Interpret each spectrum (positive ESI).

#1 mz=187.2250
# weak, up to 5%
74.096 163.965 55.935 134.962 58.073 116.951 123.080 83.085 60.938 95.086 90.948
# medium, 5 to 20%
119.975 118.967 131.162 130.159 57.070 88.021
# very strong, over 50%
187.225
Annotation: Tentative composition C12H28N+. What was isolated is the M+1 isotope of that ion. Retention 4.8 min.

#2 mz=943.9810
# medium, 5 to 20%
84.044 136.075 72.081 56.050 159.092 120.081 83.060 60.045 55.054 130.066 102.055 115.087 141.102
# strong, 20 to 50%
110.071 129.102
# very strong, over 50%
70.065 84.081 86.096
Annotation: Low-mass fragments fit 159.092 C10H11N2+, 141.102 C7H13N2O+, 136.075 C8H10NO+, 130.066 C9H8N+, 129.102 C6H13N2O+, 120.081 C8H10N+, 115.087 C5H11N2O+, 110.071 C5H8N3+, 102.055 C4H8NO2+, 86.096 C5H12N+, 84.081 C5H10N+, 84.044 C4H6NO+, 83.060 C4H7N2+, 72.081 C4H10N+, 70.065 C4H8N+, 60.045 C2H6NO+, 56.050 C3H6N+, 55.054 C4H7+. Formula: undetermined. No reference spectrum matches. Retention 4.8 min.

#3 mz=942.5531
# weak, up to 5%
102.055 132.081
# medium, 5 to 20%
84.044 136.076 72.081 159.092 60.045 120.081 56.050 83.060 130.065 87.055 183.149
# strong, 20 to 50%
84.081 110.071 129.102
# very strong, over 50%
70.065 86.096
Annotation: Low-mass fragments fit 159.092 C10H11N2+, 136.076 C8H10NO+, 130.065 C9H8N+, 129.102 C6H13N2O+, 120.081 C8H10N+, 110.071 C5H8N3+, 87.055 C3H7N2O+, 86.096 C5H12N+, 84.081 C5H10N+, 84.044 C4H6NO+, 83.060 C4H7N2+, 72.081 C4H10N+, 70.065 C4H8N+, 60.045 C2H6NO+, 56.050 C3H6N+. Formula: undetermined. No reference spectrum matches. Retention 4.8 min.

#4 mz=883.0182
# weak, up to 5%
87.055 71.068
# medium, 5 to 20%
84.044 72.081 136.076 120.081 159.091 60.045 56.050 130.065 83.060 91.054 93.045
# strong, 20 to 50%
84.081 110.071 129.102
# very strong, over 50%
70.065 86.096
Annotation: Low-mass fragments fit 159.091 C10H11N2+, 136.076 C8H10NO+, 130.065 C9H8N+, 129.102 C6H13N2O+, 120.081 C8H10N+, 110.071 C5H8N3+, 93.045 C5H5N2+, 91.054 C7H7+, 86.096 C5H12N+, 84.081 C5H10N+, 84.044 C4H6NO+, 83.060 C4H7N2+, 72.081 C4H10N+, 70.065 C4H8N+, 60.045 C2H6NO+, 56.050 C3H6N+. Formula: undetermined. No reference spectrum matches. Retention 4.8 min.

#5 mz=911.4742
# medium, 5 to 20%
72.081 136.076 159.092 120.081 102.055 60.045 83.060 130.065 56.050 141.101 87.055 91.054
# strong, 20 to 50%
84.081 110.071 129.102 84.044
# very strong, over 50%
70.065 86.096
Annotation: Low-mass fragments fit 159.092 C10H11N2+, 136.076 C8H10NO+, 130.065 C9H8N+, 129.102 C6H13N2O+, 120.081 C8H10N+, 110.071 C5H8N3+, 102.055 C4H8NO2+, 91.054 C7H7+, 87.055 C3H7N2O+, 86.096 C5H12N+, 84.081 C5H10N+, 84.044 C4H6NO+, 83.060 C4H7N2+, 72.081 C4H10N+, 70.065 C4H8N+, 60.045 C2H6NO+, 56.050 C3H6N+. Formula: undetermined. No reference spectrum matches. Retention 4.8 min.

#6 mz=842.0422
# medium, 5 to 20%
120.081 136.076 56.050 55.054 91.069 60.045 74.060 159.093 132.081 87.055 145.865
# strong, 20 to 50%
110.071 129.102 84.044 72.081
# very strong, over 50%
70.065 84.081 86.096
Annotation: Low-mass fragments fit 136.076 C8H10NO+, 132.081 C9H10N+, 129.102 C6H13N2O+, 120.081 C8H10N+, 110.071 C5H8N3+, 87.055 C3H7N2O+, 86.096 C5H12N+, 84.081 C5H10N+, 84.044 C4H6NO+, 74.060 C3H8NO+, 72.081 C4H10N+, 70.065 C4H8N+, 60.045 C2H6NO+, 56.050 C3H6N+, 55.054 C4H7+. Formula: undetermined. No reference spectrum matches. Retention 4.8 min.

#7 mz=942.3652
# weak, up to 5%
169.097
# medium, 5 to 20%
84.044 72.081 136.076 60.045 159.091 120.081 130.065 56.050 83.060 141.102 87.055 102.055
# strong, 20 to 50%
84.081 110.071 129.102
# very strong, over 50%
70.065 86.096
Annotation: Low-mass fragments fit 159.091 C10H11N2+, 141.102 C7H13N2O+, 136.076 C8H10NO+, 130.065 C9H8N+, 129.102 C6H13N2O+, 120.081 C8H10N+, 110.071 C5H8N3+, 102.055 C4H8NO2+, 87.055 C3H7N2O+, 86.096 C5H12N+, 84.081 C5H10N+, 84.044 C4H6NO+, 83.060 C4H7N2+, 72.081 C4H10N+, 70.065 C4H8N+, 60.045 C2H6NO+, 56.050 C3H6N+. Formula: undetermined. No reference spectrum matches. Retention 4.8 min.

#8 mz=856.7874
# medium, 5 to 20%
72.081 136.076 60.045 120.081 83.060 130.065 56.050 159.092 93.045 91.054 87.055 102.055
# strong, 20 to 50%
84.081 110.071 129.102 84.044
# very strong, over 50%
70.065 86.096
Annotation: Low-mass fragments fit 159.092 C10H11N2+, 136.076 C8H10NO+, 130.065 C9H8N+, 129.102 C6H13N2O+, 120.081 C8H10N+, 110.071 C5H8N3+, 102.055 C4H8NO2+, 93.045 C5H5N2+, 91.054 C7H7+, 87.055 C3H7N2O+, 86.096 C5H12N+, 84.081 C5H10N+, 84.044 C4H6NO+, 83.060 C4H7N2+, 72.081 C4H10N+, 70.065 C4H8N+, 60.045 C2H6NO+, 56.050 C3H6N+. Formula: undetermined. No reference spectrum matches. Retention 4.8 min.

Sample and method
Sample origin: Mus musculus
MS platform: Q Exactive
This injection: genotype: wild type; material: feces; extract: 70% methanol
Title: BAAT knockout mouse metabolome
Accession: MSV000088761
